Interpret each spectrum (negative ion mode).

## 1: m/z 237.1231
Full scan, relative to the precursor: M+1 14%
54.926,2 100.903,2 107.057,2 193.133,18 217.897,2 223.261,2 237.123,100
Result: Tentative composition C12H17N2O3-. This scan alone may not settle the call. Retention time: 1243 s. Energy setting: 35.

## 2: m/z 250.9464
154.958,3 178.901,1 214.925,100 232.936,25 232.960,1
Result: Likely inorganic or metal-containing ion. Retention time: 1263 s. Energy setting: 35.

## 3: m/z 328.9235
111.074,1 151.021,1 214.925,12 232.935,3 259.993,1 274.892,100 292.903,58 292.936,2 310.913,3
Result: Likely inorganic or metal-containing ion. Retention time: 1239 s. Energy setting: 35.

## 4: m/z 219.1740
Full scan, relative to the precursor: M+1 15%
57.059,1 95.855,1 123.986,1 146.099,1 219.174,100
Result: Tentative composition C15H23O-. Retention time: 1256 s. Energy setting: 35.

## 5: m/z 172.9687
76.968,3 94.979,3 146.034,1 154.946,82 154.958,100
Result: Likely inorganic or metal-containing ion. The spectrum may be mixed. Retention time: 1243 s. Energy setting: 35.

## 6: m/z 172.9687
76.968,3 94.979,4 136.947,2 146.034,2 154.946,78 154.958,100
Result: Likely inorganic or metal-containing ion. The spectrum may be mixed. Retention time: 1296 s. Energy setting: 35.

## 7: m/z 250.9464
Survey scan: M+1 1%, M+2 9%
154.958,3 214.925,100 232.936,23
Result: Likely inorganic or metal-containing ion. Retention time: 1289 s. Energy setting: 35.

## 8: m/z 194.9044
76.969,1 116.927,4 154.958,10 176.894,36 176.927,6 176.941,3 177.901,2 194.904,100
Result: Likely inorganic or metal-containing ion. Retention time: 1260 s. Energy setting: 35.

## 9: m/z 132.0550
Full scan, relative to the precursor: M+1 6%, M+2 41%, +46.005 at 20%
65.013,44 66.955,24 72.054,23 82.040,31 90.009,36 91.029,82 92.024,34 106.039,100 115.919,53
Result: Mass differences fit C3H6 to 90.009. Fragments with one fitting formula: 92.024 C4H2N3-. Retention time: 1302 s. Energy setting: 35.

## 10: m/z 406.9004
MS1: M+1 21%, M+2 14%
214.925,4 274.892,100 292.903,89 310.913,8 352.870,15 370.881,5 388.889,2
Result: Likely inorganic or metal-containing ion. Retention time: 1266 s. Energy setting: 35.

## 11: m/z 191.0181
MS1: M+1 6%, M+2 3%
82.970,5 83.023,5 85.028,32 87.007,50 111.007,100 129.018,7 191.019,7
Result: Composition C6H7O7-; not identified further. This scan alone may not settle the call. Much of the strong signal is not assigned to this ion. Retention time: 1299 s. Energy setting: 35.

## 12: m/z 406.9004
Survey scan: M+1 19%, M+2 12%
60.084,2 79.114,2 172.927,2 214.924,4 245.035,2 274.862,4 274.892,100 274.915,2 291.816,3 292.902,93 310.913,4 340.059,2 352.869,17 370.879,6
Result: Likely inorganic or metal-containing ion. Retention time: 1292 s. Energy setting: 35.

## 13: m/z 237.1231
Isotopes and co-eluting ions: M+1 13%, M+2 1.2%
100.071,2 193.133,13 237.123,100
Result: Tentative composition C12H17N2O3-. This scan alone may not settle the call. Retention time: 1270 s. Energy setting: 35.

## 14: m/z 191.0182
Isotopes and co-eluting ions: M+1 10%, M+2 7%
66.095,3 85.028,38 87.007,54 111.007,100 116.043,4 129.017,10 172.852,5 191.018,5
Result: Composition C6H7O7-; not identified further. This scan alone may not settle the call. Much of the strong signal is not assigned to this ion. Retention time: 1250 s. Energy setting: 35.

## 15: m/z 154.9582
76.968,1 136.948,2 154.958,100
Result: Likely inorganic or metal-containing ion. This scan alone may not settle the call. Retention time: 1289 s. Energy setting: 35.

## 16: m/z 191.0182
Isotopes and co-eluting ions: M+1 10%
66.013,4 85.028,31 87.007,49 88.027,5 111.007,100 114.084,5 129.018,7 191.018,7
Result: Composition C6H7O7-; not identified further. This scan alone may not settle the call. Much of the strong signal is not assigned to this ion. Retention time: 1276 s. Energy setting: 35.

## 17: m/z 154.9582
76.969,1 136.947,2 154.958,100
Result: Likely inorganic or metal-containing ion. This scan alone may not settle the call. Retention time: 1236 s. Energy setting: 35.

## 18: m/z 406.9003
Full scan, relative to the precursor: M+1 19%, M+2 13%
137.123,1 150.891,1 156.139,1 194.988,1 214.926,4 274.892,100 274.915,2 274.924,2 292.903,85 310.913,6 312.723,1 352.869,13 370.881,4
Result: Likely inorganic or metal-containing ion. Retention time: 1237 s. Energy setting: 35.

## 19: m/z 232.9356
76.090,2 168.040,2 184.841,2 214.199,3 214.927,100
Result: Likely inorganic or metal-containing ion. Retention time: 1246 s. Energy setting: 35.

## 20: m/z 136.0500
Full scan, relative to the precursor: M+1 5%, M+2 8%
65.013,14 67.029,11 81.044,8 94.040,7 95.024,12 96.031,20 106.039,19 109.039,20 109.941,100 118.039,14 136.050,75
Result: Mass differences fit H2O to 118.039, HCN to 109.039, CH2O to 106.039. Retention time: 1273 s. Energy setting: 35.

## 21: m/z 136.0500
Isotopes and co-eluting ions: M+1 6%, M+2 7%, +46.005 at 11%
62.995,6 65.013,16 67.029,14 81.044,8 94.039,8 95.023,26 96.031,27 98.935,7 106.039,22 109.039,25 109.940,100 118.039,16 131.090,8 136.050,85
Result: Mass differences fit H2O to 118.039, HCN to 109.039, CH2O to 106.039. Retention time: 1299 s. Energy setting: 35.

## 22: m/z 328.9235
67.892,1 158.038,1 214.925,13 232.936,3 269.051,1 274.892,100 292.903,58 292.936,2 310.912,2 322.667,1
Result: Likely inorganic or metal-containing ion. Retention time: 1289 s. Energy setting: 35.

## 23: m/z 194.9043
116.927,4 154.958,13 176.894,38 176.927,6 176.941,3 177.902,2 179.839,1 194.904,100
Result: Likely inorganic or metal-containing ion. Retention time: 1286 s. Energy setting: 35.

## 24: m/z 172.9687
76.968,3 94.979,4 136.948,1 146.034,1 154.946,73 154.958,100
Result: Likely inorganic or metal-containing ion. The spectrum may be mixed. Retention time: 1269 s. Energy setting: 35.

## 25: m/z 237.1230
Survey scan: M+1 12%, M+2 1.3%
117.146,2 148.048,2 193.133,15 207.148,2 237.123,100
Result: Composition C12H17N2O3-; not identified further. This scan alone may not settle the call. Retention time: 1296 s. Energy setting: 35.

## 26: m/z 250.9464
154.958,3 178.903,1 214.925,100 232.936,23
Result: Likely inorganic or metal-containing ion. Retention time: 1240 s. Energy setting: 35.

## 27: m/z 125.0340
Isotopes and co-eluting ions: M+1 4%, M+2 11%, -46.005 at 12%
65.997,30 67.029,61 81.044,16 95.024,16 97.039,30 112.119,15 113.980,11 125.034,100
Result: Mass differences fit CO to 97.039, CH2O to 95.024, CO2 to 81.044. Retention time: 1302 s. Energy setting: 35.

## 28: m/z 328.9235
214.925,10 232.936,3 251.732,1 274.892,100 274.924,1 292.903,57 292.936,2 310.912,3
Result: Likely inorganic or metal-containing ion. Retention time: 1263 s. Energy setting: 35.

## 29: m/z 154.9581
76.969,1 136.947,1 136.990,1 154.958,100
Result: Likely inorganic or metal-containing ion. This scan alone may not settle the call. Retention time: 1263 s. Energy setting: 35.

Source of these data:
Species: Mus musculus
Instrument: Thermo Q Exactive Orbitrap
Study design: Atlas of fetal mouse metabolism during mid-to-late gestation in normal and diabetic (Akita) pregnancy using 13C-glucose infusion. Fetal tissues were harvested at several embryonic days and infusion time points. This dataset covers placenta samples from wild type and Akita dams.
Genotype: Akita (diabetic dam)
Material: placenta
Method: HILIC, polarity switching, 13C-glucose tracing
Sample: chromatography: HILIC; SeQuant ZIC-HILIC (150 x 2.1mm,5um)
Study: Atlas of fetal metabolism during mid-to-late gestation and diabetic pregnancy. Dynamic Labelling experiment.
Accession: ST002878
